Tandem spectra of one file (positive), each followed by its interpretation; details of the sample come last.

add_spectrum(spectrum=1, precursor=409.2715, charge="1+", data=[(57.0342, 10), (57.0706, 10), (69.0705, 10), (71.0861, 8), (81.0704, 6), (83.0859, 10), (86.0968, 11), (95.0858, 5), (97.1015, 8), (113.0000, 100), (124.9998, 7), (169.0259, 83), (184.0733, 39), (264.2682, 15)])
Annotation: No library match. No confident formula. Small ions: 97.1015 C7H13+, 95.0858 C7H11+, 86.0968 C5H12N+, 83.0859 C6H11+, 81.0704 C6H9+, 71.0861 C5H11+, 69.0705 C5H9+, 57.0706 C4H9+, 57.0342 C3H5O+. It comes off at 3.8 min.

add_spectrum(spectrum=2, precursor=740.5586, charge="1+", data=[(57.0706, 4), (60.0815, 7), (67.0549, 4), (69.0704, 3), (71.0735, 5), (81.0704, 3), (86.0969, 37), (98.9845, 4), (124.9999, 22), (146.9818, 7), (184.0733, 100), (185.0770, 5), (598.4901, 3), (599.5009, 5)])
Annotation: Likely the lipid PC O-34:4 (C42H78NO7P, [M+H]+). It comes off at 3.9 min.
Peaks: 184.0733 C5H15NO4P+ | 124.9999 C2H6O4P+ | 86.0969 C5H12N+ | 60.0815 C3H10N+ | 57.0706 C4H9+

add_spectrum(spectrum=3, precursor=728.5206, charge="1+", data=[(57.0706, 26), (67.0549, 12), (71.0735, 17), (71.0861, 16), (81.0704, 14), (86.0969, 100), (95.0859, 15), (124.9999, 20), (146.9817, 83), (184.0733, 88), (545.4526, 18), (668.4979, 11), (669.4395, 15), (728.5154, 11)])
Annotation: Likely formula C38H76NO8P ([M+Na]+, ion C38H76NNaO8P+). Class: Glycerophospholipids. It comes off at 3.9 min.
Peaks: 728.5154 C38H76NNaO8P+ precursor | 668.4979 C36H72NNaO6P+ (loss of C2H4O2) | 146.9817 C2H5NaO4P+ | 95.0859 C7H11+ | 86.0969 C5H12N+ | 81.0704 C6H9+ | 71.0861 C5H11+ | 67.0549 C5H7+ | 57.0706 C4H9+

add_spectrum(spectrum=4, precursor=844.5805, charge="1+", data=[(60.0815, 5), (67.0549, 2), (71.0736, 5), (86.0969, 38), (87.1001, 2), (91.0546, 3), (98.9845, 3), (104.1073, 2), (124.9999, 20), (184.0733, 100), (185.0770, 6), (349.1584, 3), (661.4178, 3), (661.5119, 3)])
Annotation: Tentative composition C47H84NNaO8P+. It comes off at 3.9 min.
Peaks: 86.0969 C5H12N+ | 60.0815 C3H10N+

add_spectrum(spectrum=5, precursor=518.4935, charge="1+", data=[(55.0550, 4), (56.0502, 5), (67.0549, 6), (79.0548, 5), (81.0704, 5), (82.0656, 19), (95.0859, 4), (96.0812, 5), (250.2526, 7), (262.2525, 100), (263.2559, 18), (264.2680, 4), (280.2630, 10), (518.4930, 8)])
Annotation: A weak lead: Cer 34:2;O2, C34H65NO3, [M+H-H2O]+. It comes off at 3.9 min.
Peaks: 518.4930 C34H64NO2+ precursor | 280.2630 C18H34NO+ | 262.2525 C18H32N+ | 250.2526 C17H32N+ | 96.0812 C6H10N+ | 95.0859 C7H11+ | 82.0656 C5H8N+ | 81.0704 C6H9+ | 79.0548 C6H7+ | 67.0549 C5H7+ | 56.0502 C3H6N+ | 55.0550 C4H7+

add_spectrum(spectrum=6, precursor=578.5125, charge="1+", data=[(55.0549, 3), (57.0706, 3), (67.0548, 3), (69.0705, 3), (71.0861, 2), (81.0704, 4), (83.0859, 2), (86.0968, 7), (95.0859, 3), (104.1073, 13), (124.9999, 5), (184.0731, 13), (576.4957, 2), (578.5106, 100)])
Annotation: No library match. No confident formula. Small ions: 104.1073 C5H14NO+, 95.0859 C7H11+, 86.0968 C5H12N+, 83.0859 C6H11+, 81.0704 C6H9+, 71.0861 C5H11+, 69.0705 C5H9+, 67.0548 C5H7+, 57.0706 C4H9+, 55.0549 C4H7+. Often a marker: 104.1073 (choline); isomers are possible. It comes off at 3.9 min.

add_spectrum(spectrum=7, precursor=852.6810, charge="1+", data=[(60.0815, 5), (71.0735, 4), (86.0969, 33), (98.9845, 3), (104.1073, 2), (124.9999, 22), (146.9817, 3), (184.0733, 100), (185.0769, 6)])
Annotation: A weak lead: PC O-42:4, C50H94NO7P, [M+H]+. It comes off at 3.9 min.
Peaks: 184.0733 C5H15NO4P+ | 124.9999 C2H6O4P+ | 86.0969 C5H12N+ | 60.0815 C3H10N+

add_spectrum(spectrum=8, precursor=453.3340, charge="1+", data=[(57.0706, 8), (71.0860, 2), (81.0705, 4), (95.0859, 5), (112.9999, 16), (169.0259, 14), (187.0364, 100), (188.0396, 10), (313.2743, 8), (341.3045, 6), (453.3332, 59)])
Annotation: Tentative composition C28H46NaO3+. This ion alone may not settle the call. It comes off at 3.9 min.
Peaks: 453.3332 C28H46NaO3+ precursor | 341.3045 C21H41O3+ | 313.2743 C19H37O3+ | 187.0364 C9H8NaO3+ | 169.0259 C9H6NaO2+ | 95.0859 C7H11+ | 57.0706 C4H9+

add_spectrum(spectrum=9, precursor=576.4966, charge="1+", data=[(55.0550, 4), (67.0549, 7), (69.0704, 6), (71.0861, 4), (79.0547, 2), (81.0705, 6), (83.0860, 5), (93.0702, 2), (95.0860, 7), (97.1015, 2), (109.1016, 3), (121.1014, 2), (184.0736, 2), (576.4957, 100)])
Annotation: Tentative composition C34H67NNaO4+. It comes off at 3.9 min.
Peaks: 576.4957 C34H67NNaO4+ precursor | 121.1014 C9H13+ | 109.1016 C8H13+ | 97.1015 C7H13+ | 95.0860 C7H11+ | 93.0702 C7H9+ | 83.0860 C6H11+ | 81.0705 C6H9+ | 79.0547 C6H7+ | 71.0861 C5H11+ | 69.0704 C5H9+ | 67.0549 C5H7+ | 55.0550 C4H7+

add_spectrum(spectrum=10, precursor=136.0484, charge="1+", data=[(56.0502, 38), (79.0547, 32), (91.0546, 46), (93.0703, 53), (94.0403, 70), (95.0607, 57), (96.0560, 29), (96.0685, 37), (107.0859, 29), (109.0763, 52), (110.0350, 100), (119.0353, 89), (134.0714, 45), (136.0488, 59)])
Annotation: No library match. No confident formula. Small ions: 96.0560 C4H6N3+, 94.0403 C4H4N3+, 56.0502 C3H6N+. It comes off at 3.9 min.

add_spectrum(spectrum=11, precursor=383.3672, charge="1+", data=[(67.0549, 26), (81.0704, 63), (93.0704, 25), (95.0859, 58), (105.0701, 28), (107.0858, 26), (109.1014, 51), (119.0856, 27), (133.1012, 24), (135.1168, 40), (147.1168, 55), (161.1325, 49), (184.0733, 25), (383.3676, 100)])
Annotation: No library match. No confident formula. Small ions: 161.1325 C12H17+, 147.1168 C11H15+, 135.1168 C10H15+, 133.1012 C10H13+, 119.0856 C9H11+, 109.1014 C8H13+, 107.0858 C8H11+, 105.0701 C8H9+, 95.0859 C7H11+, 93.0704 C7H9+, 81.0704 C6H9+, 67.0549 C5H7+. It comes off at 4.0 min.

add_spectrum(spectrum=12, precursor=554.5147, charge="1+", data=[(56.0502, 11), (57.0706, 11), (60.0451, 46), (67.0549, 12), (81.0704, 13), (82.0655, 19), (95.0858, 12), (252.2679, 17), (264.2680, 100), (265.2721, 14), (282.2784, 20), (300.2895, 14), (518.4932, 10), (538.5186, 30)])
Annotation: Likely the lipid Cer 34:1;O3 (C34H67NO4, [M+H]+). It comes off at 4.0 min.
Peaks: 518.4932 C34H64NO2+ (loss of 2 H2O) | 300.2895 C18H38NO2+ | 282.2784 C18H36NO+ | 264.2680 C18H34N+ | 95.0858 C7H11+ | 82.0655 C5H8N+ | 81.0704 C6H9+ | 67.0549 C5H7+ | 60.0451 C2H6NO+ | 57.0706 C4H9+ | 56.0502 C3H6N+

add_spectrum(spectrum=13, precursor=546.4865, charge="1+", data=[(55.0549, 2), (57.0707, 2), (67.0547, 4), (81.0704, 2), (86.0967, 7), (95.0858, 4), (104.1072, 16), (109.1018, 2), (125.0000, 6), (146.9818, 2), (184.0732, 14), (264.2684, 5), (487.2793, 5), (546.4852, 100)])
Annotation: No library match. No confident formula. Small ions: 109.1018 C8H13+, 104.1072 C5H14NO+, 95.0858 C7H11+, 86.0967 C5H12N+, 81.0704 C6H9+, 67.0547 C5H7+, 57.0707 C4H9+, 55.0549 C4H7+. Often a marker: 104.1072 (choline); isomers are possible. It comes off at 4.0 min.

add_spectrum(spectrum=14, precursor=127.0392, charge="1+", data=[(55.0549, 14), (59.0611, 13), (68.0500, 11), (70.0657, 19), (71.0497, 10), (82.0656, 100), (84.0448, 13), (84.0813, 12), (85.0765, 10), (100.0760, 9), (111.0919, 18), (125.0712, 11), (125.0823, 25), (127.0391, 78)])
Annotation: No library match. No confident formula. Small ions: 71.0497 C4H7O+, 55.0549 C4H7+. It comes off at 4.0 min.

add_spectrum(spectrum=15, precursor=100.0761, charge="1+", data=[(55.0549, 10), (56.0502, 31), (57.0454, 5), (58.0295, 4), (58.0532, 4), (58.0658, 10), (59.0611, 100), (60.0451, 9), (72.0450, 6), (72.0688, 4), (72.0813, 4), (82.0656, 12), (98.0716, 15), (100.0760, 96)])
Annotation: Composition C5H10NO+; not identified further. It comes off at 4.0 min.

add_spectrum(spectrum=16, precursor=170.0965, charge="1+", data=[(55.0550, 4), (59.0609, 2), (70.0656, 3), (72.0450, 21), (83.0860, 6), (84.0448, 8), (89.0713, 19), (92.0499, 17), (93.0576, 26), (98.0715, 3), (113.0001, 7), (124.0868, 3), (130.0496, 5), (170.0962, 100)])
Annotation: Composition C12H12N+; not identified further. It comes off at 4.0 min.

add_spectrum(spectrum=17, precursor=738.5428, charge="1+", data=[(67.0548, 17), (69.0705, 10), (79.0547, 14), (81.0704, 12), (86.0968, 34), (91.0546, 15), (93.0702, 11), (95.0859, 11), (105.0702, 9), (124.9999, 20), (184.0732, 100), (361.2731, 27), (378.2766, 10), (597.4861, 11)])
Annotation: Tentative composition C40H78NNaO7P+. Class: Glycerophospholipids. This ion alone may not settle the call. It comes off at 4.0 min.
Peaks: 105.0702 C8H9+ | 95.0859 C7H11+ | 93.0702 C7H9+ | 91.0546 C7H7+ | 86.0968 C5H12N+ | 81.0704 C6H9+ | 79.0547 C6H7+ | 69.0705 C5H9+ | 67.0548 C5H7+

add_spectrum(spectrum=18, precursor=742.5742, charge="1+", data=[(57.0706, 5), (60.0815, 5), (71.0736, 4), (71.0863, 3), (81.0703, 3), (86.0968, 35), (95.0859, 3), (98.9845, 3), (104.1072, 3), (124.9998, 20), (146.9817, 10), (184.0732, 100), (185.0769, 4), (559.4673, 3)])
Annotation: Likely the lipid PC O-34:3 (C42H80NO7P, [M+H]+). It comes off at 4.0 min.
Peaks: 184.0732 C5H15NO4P+ | 124.9998 C2H6O4P+ | 86.0968 C5H12N+ | 60.0815 C3H10N+ | 57.0706 C4H9+

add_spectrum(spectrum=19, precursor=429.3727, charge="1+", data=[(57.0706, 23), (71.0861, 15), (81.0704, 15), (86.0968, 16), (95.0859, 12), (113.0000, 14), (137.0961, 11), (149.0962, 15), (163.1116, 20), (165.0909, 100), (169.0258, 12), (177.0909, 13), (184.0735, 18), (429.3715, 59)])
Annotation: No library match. No confident formula. Small ions: 95.0859 C7H11+, 86.0968 C5H12N+, 81.0704 C6H9+, 71.0861 C5H11+, 57.0706 C4H9+. It comes off at 4.0 min.

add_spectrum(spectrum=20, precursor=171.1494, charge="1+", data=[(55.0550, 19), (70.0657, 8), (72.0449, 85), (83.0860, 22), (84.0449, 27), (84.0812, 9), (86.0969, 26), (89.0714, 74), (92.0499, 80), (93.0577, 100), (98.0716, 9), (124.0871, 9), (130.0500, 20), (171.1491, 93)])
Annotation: Likely formula C9H18N2O ([M+H]+, ion C9H19N2O+). It comes off at 4.1 min.
Possible structures for C9H18N2O [M+H]+ (probability): 3-Cyclohexyl-1,1-dimethylurea, CN(C)C(=O)NC1CCCCC1, p=0.32 | something else, p=0.68
Peaks: 171.1491 C9H19N2O+ precursor | 93.0577 C6H7N+• | 92.0499 C6H6N+ (loss of C3H13NO) | 89.0714 C3H9N2O+ (loss of C6H10) | 86.0969 C5H12N+ (loss of C4H7NO) | 84.0812 C5H10N+ (loss of C4H9NO) | 84.0449 C4H6NO+ (loss of C5H13N) | 83.0860 C6H11+ (loss of C3H8N2O) | 72.0449 C3H6NO+ (loss of C6H13N) | 70.0657 C4H8N+ | 55.0550 C4H7+

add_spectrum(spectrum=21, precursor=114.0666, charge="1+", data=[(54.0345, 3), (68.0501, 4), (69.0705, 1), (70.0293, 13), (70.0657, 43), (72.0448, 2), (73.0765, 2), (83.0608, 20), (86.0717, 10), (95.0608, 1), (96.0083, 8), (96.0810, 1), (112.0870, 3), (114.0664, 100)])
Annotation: Composition C4H8N3O+; not identified further. It comes off at 4.1 min.

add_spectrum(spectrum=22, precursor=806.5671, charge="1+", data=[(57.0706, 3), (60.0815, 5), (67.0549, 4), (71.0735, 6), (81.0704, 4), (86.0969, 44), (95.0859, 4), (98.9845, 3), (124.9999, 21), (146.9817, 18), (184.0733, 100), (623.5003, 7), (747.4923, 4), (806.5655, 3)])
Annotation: Likely the lipid PC 38:6 (C46H80NO8P, [M+H]+). It comes off at 4.1 min.
Peaks: 806.5655 C46H81NO8P+ precursor | 623.5003 C34H72O7P+ | 184.0733 C5H15NO4P+ | 124.9999 C2H6O4P+ | 86.0969 C5H12N+ | 67.0549 C5H7+ | 60.0815 C3H10N+

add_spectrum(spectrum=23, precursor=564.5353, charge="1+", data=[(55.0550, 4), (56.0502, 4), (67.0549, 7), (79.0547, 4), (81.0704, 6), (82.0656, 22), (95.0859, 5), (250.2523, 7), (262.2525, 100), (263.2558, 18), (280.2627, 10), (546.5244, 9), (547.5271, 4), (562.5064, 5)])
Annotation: A weak lead: Cer 36:2;O2, C36H69NO3, [M+H]+. It comes off at 4.1 min.
Peaks: 546.5244 C36H68NO2+ (loss of H2O) | 262.2525 C18H32N+ | 250.2523 C17H32N+ | 95.0859 C7H11+ | 82.0656 C5H8N+ | 81.0704 C6H9+ | 79.0547 C6H7+ | 67.0549 C5H7+ | 56.0502 C3H6N+ | 55.0550 C4H7+

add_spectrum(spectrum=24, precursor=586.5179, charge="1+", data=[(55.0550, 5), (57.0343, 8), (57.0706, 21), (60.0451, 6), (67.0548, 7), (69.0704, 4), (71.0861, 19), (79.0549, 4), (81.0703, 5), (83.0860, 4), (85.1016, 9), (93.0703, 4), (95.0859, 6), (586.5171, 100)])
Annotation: A weak lead: Cer 36:2;O2, C36H69NO3, [M+Na]+. It comes off at 4.1 min.
Peaks: 586.5171 C36H69NNaO3+ precursor | 95.0859 C7H11+ | 93.0703 C7H9+ | 85.1016 C6H13+ | 83.0860 C6H11+ | 81.0703 C6H9+ | 79.0549 C6H7+ | 71.0861 C5H11+ | 69.0704 C5H9+ | 67.0548 C5H7+ | 60.0451 C2H6NO+ | 57.0706 C4H9+ | 57.0343 C3H5O+ | 55.0550 C4H7+

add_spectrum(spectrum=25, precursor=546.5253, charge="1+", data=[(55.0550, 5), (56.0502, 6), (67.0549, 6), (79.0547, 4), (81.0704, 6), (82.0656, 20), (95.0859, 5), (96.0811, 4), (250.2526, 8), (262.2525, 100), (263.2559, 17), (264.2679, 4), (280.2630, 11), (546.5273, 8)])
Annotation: A weak lead: Cer 36:2;O2, C36H69NO3, [M+H-H2O]+. It comes off at 4.2 min.
Peaks: 546.5273 C36H68NO2+ precursor | 280.2630 C18H34NO+ | 264.2679 C18H34N+ | 262.2525 C18H32N+ | 250.2526 C17H32N+ | 96.0811 C6H10N+ | 95.0859 C7H11+ | 82.0656 C5H8N+ | 81.0704 C6H9+ | 79.0547 C6H7+ | 67.0549 C5H7+ | 56.0502 C3H6N+ | 55.0550 C4H7+

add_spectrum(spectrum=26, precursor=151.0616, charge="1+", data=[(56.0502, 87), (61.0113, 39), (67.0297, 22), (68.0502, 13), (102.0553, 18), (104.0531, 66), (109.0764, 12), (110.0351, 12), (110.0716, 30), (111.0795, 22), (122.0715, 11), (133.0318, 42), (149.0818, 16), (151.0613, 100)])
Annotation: Tentative composition C6H7N4O+. It comes off at 4.3 min.

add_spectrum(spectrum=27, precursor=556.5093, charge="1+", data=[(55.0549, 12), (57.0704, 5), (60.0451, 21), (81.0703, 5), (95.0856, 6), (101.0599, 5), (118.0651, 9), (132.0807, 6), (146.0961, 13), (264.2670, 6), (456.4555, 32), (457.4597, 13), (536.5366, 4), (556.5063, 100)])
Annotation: Tentative composition C35H67NNaO2+. This ion alone may not settle the call. It comes off at 4.3 min.
Peaks: 556.5063 C35H67NNaO2+ precursor | 264.2670 C16H35NNa+ | 146.0961 C10H12N+ | 132.0807 C9H10N+ | 118.0651 C8H8N+ | 101.0599 C5H9O2+ | 95.0856 C7H11+ | 81.0703 C6H9+ | 60.0451 C2H6NO+ | 57.0704 C4H9+ | 55.0549 C4H7+

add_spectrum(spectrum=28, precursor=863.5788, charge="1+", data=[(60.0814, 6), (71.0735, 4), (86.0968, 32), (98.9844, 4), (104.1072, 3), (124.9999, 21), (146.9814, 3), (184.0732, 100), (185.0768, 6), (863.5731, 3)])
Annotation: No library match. No confident formula. Small ions: 86.0968 C5H12N+, 60.0814 C3H10N+. It comes off at 4.3 min.

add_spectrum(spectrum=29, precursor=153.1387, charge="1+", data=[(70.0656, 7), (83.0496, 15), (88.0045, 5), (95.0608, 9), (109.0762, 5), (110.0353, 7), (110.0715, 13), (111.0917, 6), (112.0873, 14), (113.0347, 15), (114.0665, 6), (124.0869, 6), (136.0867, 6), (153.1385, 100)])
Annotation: Tentative composition C9H17N2+. A better scan would help confirm this. It comes off at 4.3 min.

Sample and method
Organism: Mus musculus
MS platform: Q Exactive Plus
Health: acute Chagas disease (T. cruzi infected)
Intestine segment position: B
Material: large intestine tissue
Time: 10 days of treatment
Treatment: benznidazole
Data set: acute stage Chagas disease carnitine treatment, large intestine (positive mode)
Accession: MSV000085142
